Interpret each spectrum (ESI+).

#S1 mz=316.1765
strong (>30%): 95.0491 [C6H7O+] 99.0440 [C5H7O2+] 155.1065 [C9H15O2+] 165.0910 [C10H13O2+] 181.0853 [C10H13O3+] 183.1025 199.0956 [C10H15O4+] 221.1165 [C13H17O3+ loss of C2H9NO3] 254.1451 263.1276 [C15H19O4+ loss of 2 H2O + NH3] 270.1385 281.1386 [C15H21O5+ loss of H2O + NH3]
medium (5-30%): 81.0698 [C6H9+] 95.0851 [C7H11+] 101.0600 [C5H9O2+] 137.0962 [C9H13O+] 139.0748 [C8H11O2+] 151.0393 [C8H7O3+] 153.0909 [C9H13O2+] 193.1219 [C12H17O2+] 195.1013 [C11H15O3+] 316.1798
Interpretation: Likely formula C15H22O6 ([M+NH4]+, ion C15H26NO6+). This scan alone may not settle the call. Estimated probability 0.75. Eluted at 2.8 min.

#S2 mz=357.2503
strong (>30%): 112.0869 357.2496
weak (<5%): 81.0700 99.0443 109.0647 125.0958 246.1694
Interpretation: By mass alone: 112.0869 C5H10N3+. Formula candidates: C17H33N4O4+, score 0.08. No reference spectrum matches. Eluted at 2.8 min.

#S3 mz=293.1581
strong (>30%): 93.0698 [C7H9+] 95.0855 [C7H11+] 99.0441 [C5H7O2+] 107.0854 [C8H11+] 109.0648 [C7H9O+] 109.1012 [C8H13+] 119.0854 [C9H11+] 123.0803 125.0960 127.1116 [C8H15O+] 135.0802 137.0961 [C9H13O+] 147.1167 [C11H15+] 149.0961 [C10H13O+] 151.0753 [C9H11O2+] 155.1065 [C9H15O2+] 165.0909 [C10H13O2+] 165.1274 [C11H17O+] 171.1162 173.1172 [C9H17O3+] 189.1275 275.1635
Interpretation: Tentatively the lipid MG 10:1;O3 (C13H24O7, [M+H]+). This scan alone may not settle the call. Estimated probability 0.64. Eluted at 2.8 min.

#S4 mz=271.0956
strong (>30%): 165.0697 [C13H9+] 183.0803 [C13H11O+ loss of C3H4O3] 193.0637 [C14H9O+ loss of C2H6O3] 211.0752 [C14H11O2+ loss of C2H4O2] 271.0960 [C16H15O4+ (precursor)]
medium (5-30%): 91.0541 [C7H7+] 99.0441 [C5H7O2+] 107.0490 [C7H7O+] 119.0490 [C8H7O+] 121.0648 [C8H9O+] 137.0595 [C8H9O2+] 153.0697 [C12H9+] 155.0856 [C12H11+] 181.0644 [C13H9O+ loss of C3H6O3] 196.0518 [C13H8O2+•] 207.0441 212.0829 [C14H12O2+•] 221.0594 [C15H9O2+ loss of CH6O2] 228.0779 [C14H12O3+•] 239.0703 [C15H11O3+ loss of CH4O] 242.0936 [C15H14O3+•] 243.1020 [C15H15O3+ loss of CO]
Interpretation: [M+H]+ of C16H14O4; a weak lead is COc1cc(C=Cc2ccc(O)c(C=O)c2)ccc1O or something close to it. Estimated probability 0.50. Eluted at 2.8 min.
Candidates for C16H14O4 [M+H]+, with the chance of each: COc1cc(C=Cc2ccc(O)c(C=O)c2)ccc1O (0.12); COc1cc(C=Cc2ccc(O)cc2)cc(C=O)c1O (in silico) (0.05); none of these (0.83)

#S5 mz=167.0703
strong (>30%): 107.0855 149.0960 167.0702 [C9H11O3+ (precursor)]
medium (5-30%): 79.0544 [C6H7+ loss of C3H4O3] 81.0700 [C6H9+ loss of C3H2O3] 91.0542 [C7H7+ loss of C2H4O3] 93.0699 [C7H9+ loss of C2H2O3] 95.0492 [C6H7O+ loss of C3H4O2] 105.0698 [C8H9+ loss of CH2O3] 107.0491 [C7H7O+ loss of C2H4O2] 109.0647 [C7H9O+ loss of C2H2O2] 121.0648 [C8H9O+ loss of CH2O2] 121.1011 123.0439 [C7H7O2+ loss of C2H4O] 125.0960 131.0854 135.0440 [C8H7O2+ loss of CH4O] 139.0753 [C8H11O2+ loss of CO] 149.0598 [C9H9O2+ loss of H2O]
weak (<5%): 123.0802 124.0519 125.0597 [C7H9O2+ loss of C2H2O]
Interpretation: Likely formula C9H10O3 ([M+H]+, ion C9H11O3+). Estimated probability 0.83. Eluted at 2.8 min.

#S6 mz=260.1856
strong (>30%): 125.0961 143.1066 [C8H15O2+] 183.1015 [C10H15O3+ loss of C3H11NO]
medium (5-30%): 81.0703 [C6H9+] 93.0700 [C7H9+] 95.0858 [C7H11+] 97.1010 [C7H13+] 99.0441 [C5H7O2+] 107.0854 [C8H11+] 108.0889 119.0857 [C9H11+] 122.1044 123.0806 165.0904 [C10H13O2+ loss of C3H13NO2] 167.1060 [C10H15O2+ loss of C3H11NO2] 179.1062 [C11H15O2+ loss of C2H11NO2] 189.1267 [C13H17O+ loss of H9NO3] 207.1014 207.1378 [C13H19O2+ loss of 2 H2O + NH3] 243.1208 243.8527
weak (<5%): 83.0857 [C6H11+]
Interpretation: Likely formula C13H22O4 ([M+NH4]+, ion C13H26NO4+). Estimated probability 0.88. Eluted at 2.8 min.

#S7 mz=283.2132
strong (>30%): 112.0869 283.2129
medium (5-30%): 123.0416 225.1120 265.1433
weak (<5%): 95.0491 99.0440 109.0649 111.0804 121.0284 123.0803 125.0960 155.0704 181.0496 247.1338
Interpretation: By mass alone: 112.0869 C5H10N3+. Formula candidates: C14H27N4O2+, score 0.53. The first would be C14H26N4O2 as [M+H]+. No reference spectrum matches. Eluted at 2.9 min.

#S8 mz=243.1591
strong (>30%): 81.0700 [C6H9+] 95.0855 [C7H11+] 101.0598 [C5H9O2+] 123.0804 161.0961 [C11H13O+ loss of C2H10O3] 179.1068 [C11H15O2+ loss of C2H8O2] 183.1016 [C10H15O3+ loss of C3H8O] 207.1015
medium (5-30%): 95.0494 [C6H7O+] 99.0441 [C5H7O2+] 105.0700 [C8H9+] 107.0854 [C8H11+] 109.0649 [C7H9O+] 119.0856 [C9H11+] 129.0547 [C6H9O3+] 133.1009 147.0804 [C10H11O+ loss of C3H12O3] 151.0753 151.1119 [C10H15O+ loss of C3H8O3] 165.0913 [C10H13O2+ loss of C3H10O2] 189.0907 225.1106
Interpretation: Likely formula C13H22O4 ([M+H]+, ion C13H23O4+). Estimated probability 0.86. Eluted at 2.9 min.

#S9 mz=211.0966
strong (>30%): 149.0597 [C9H9O2+ loss of C2H6O2] 167.0702 [C9H11O3+ loss of C2H4O]
medium (5-30%): 93.0699 [C7H9+] 121.0647 [C8H9O+ loss of C3H6O3] 125.0596 [C7H9O2+ loss of C4H6O2] 166.0625 181.0857 [C10H13O3+ loss of CH2O] 193.1222 211.0964 [C11H15O4+ (precursor)]
weak (<5%): 91.0542 [C7H7+] 95.0491 [C6H7O+] 95.0855 [C7H11+] 99.0440 103.0541 [C8H7+] 105.0699 [C8H9+] 107.0855 123.0440 123.0803 125.0960 133.0647 161.0596 [C10H9O2+ loss of CH6O2] 193.0860
Interpretation: The ion is C11H15O4+. This scan alone may not settle the call. Estimated probability 0.98. Eluted at 2.9 min.

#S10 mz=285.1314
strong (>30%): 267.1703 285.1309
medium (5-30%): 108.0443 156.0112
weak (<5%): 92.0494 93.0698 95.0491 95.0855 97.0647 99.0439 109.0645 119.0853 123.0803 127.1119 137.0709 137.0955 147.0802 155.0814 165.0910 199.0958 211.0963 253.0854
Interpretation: By mass alone: 119.0853 C9H11+, 108.0443 C6H6NO+, 95.0855 C7H11+, 92.0494 C6H6N+. No confident formula. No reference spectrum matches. Eluted at 2.9 min.

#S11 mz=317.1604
strong (>30%): 81.0700 [C6H9+] 91.0540 [C7H7+] 95.0493 [C6H7O+] 109.1011 [C8H13+] 119.0850 [C9H11+] 133.1011 137.0601 [C8H9O2+] 151.1116 [C10H15O+] 161.0960 [C11H13O+] 179.1065 [C11H15O2+] 189.0908 [C12H13O2+] 243.1225 [C12H19O5+ loss of C3H6O2] 261.0420 317.1592 [C15H25O7+ (precursor)]
medium (5-30%): 93.0702 [C7H9+] 95.0855 [C7H11+] 105.0698 [C8H9+] 107.0855 [C8H11+] 137.0961 [C9H13O+] 143.0857 [C11H11+] 197.1169 [C11H17O3+] 225.1102
Interpretation: Tentative composition C15H25O7+. Estimated probability 0.63. Eluted at 2.9 min.

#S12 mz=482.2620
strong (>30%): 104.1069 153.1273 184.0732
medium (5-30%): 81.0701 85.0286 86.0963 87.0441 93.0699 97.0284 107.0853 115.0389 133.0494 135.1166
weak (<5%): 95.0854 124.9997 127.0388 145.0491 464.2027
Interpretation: By mass alone: 153.1273 C10H17O+, 135.1166 C10H15+, 115.0389 C5H7O3+, 107.0853 C8H11+, 104.1069 C5H14NO+, 97.0284 C5H5O2+, 93.0699 C7H9+, 87.0441 C4H7O2+, 86.0963 C5H12N+, 85.0286 C4H5O2+, 81.0701 C6H9+. No confident formula. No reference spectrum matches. Eluted at 2.9 min.

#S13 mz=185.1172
strong (>30%): 81.0701 [C6H9+] 85.0649 [C5H9O+] 93.0698 [C7H9+ loss of C3H8O3] 95.0852 [C7H11+ loss of C3H6O3] 97.0648 [C6H9O+ loss of C4H8O2] 107.0855 [C8H11+ loss of C2H6O3] 109.0647 [C7H9O+ loss of C3H8O2] 111.0804 [C7H11O+ loss of C3H6O2] 121.1011 125.0595 [C7H9O2+ loss of C3H8O] 125.0961 139.1114 [C9H15O+ loss of CH2O2] 149.0961 [C10H13O+ loss of 2 H2O] 153.0547 154.0626 157.1011 167.1066 [C10H15O2+ loss of H2O] 170.1088 185.1168 [C10H17O3+ (precursor)]
medium (5-30%): 79.0542 [C6H7+] 139.0750 [C8H11O2+ loss of C2H6O] 157.0497
Interpretation: Likely formula C10H16O3 ([M+H]+, ion C10H17O3+). Estimated probability 0.80. Eluted at 3.0 min.

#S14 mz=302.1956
strong (>30%): 85.0285 [C4H5O2+] 121.1011 122.1044 136.1199 139.1115 [C9H15O+] 140.1149 146.1042 164.1150 209.1170 [C12H17O3+ loss of C3H11NO2] 228.1304 246.1414 267.1590 [C15H23O4+ loss of H2O + NH3]
medium (5-30%): 79.0543 [C6H7+] 93.0699 [C7H9+] 94.0730 99.0441 [C5H7O2+] 163.1116 [C11H15O+] 182.1255 186.1202 192.1097 245.1403 249.1477 [C15H21O3+ loss of 2 H2O + NH3]
Interpretation: Tentative composition C15H28NO5+. Estimated probability 0.61. Eluted at 3.0 min.

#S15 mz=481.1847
strong (>30%): 137.0596 [C8H9O2+]
medium (5-30%): 265.0860 [C17H13O3+] 285.1118 [C17H17O4+] 297.1119 [C18H17O4+]
weak (<5%): 122.0363 161.0597 167.0703 221.0601 225.0907 237.0908 253.0863 267.1008 277.0857 421.1636 433.1660
Interpretation: Tentative composition C27H29O8+. Estimated probability 0.86. Eluted at 3.1 min.

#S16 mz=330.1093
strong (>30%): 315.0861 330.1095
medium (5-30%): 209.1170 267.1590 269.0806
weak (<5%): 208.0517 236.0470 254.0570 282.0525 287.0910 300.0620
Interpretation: Reads as metal adduct ion. Estimated probability 0.59. Eluted at 3.1 min.

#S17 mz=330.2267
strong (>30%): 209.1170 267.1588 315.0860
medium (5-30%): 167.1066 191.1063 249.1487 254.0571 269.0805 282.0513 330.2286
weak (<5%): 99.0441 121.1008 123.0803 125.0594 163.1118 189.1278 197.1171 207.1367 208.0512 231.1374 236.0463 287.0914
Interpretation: Tentative composition C17H32NO5+. This scan alone may not settle the call. Much of the strong signal is not assigned to this ion. Eluted at 3.1 min.

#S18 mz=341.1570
strong (>30%): 341.1568 [C15H26NaO7+ (precursor)]
medium (5-30%): 97.0647 [C6H9O+] 99.0439 [C5H7O2+] 125.0962 267.1568 [C13H24NaO4+ loss of C2H2O3] 323.1843
weak (<5%): 81.0700 [C6H9+] 93.0698 [C7H9+] 95.0490 [C6H7O+] 107.0854 [C8H11+] 109.0647 [C7H9O+] 111.0804 [C7H11O+] 123.0801 125.0594 [C7H9O2+] 135.0802 137.0596 [C8H9O2+] 149.0961 [C10H13O+] 153.0911 [C9H13O2+] 161.0958 [C11H13O+] 165.0910 [C10H13O2+] 305.1743 323.1475 [C15H24NaO6+ loss of H2O]
Interpretation: Tentative composition C15H26NaO7+. Another ion of the same compound would help confirm this. Estimated probability 0.87. Eluted at 3.1 min.

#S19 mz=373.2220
strong (>30%): 109.1011 [C8H13+] 119.0854 [C9H11+] 135.1168 [C10H15+] 175.1481 [C13H19+] 193.1584 [C13H21O+] 211.1689 [C13H23O2+]
medium (5-30%): 81.0700 [C6H9+] 83.0493 [C5H7O+] 93.0698 [C7H9+] 95.0855 [C7H11+] 107.0855 [C8H11+] 109.0648 [C7H9O+] 111.0803 [C7H11O+] 121.1012 123.0802 125.0596 [C7H9O2+] 133.1007 137.0961 [C9H13O+] 151.1116 [C10H15O+] 153.0911 [C9H13O2+] 167.1068 [C10H15O2+] 181.0481
Interpretation: Likely formula C19H32O7 ([M+H]+, ion C19H33O7+). Estimated probability 0.95. Eluted at 3.1 min.
Candidates for C19H32O7 [M+H]+, with the chance of each: CC1=CC(=O)CC(C)(C)C1CCC(C)OC1OC(CO)C(O)C(O)C1O (0.12); none of these (0.88)

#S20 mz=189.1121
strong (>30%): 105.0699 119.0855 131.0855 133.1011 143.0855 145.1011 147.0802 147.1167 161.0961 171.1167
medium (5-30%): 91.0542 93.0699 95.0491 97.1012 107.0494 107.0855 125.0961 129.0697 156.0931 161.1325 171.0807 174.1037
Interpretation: Likely formula C9H16O4 ([M+H]+, ion C9H17O4+). Eluted at 3.1 min.

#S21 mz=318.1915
strong (>30%): 99.0440 [C5H7O2+] 165.0910 [C10H13O2+]
medium (5-30%): 83.0491 [C5H7O+] 93.0699 [C7H9+] 95.0852 [C7H11+] 97.0648 [C6H9O+] 101.0596 [C5H9O2+] 107.0491 [C7H7O+] 108.0523 123.0802 125.0595 [C7H9O2+] 137.0959 [C9H13O+] 147.0803 [C10H11O+] 183.1012 [C10H15O3+] 283.1539 [C15H23O5+ loss of H2O + NH3]
weak (<5%): 81.0697 95.0489 105.0697 109.0649 109.1011 119.0853 [C9H11+] 155.1061
Interpretation: Likely formula C15H24O6 ([M+NH4]+, ion C15H28NO6+). Estimated probability 0.90. Eluted at 3.1 min.

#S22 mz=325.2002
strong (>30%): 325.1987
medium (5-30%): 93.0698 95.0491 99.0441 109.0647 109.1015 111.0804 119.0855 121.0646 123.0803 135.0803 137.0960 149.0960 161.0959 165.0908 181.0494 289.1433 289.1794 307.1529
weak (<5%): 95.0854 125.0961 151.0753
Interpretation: Losses from the precursor: 2 H2O to 289.1794. By mass alone: 149.0960 C10H13O+, 137.0960 C9H13O+, 121.0646 C8H9O+, 119.0855 C9H11+, 111.0804 C7H11O+, 109.1015 C8H13+, 109.0647 C7H9O+, 99.0441 C5H7O2+, 95.0854 C7H11+, 95.0491 C6H7O+, 93.0698 C7H9+. No confident formula. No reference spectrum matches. Eluted at 3.1 min.

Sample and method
Source given for the study: Homo sapiens
Mass spectrometer: Q Exactive
Study design: Surface swabs from homes were collected with ethanol-moistened swabs and extracted with ethanol to characterise the chemistry of the indoor human habitat. Runs are swab samples from surfaces plus solvent blanks.
This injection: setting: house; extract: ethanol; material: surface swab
Data set: Homechem LCMS data
Keywords: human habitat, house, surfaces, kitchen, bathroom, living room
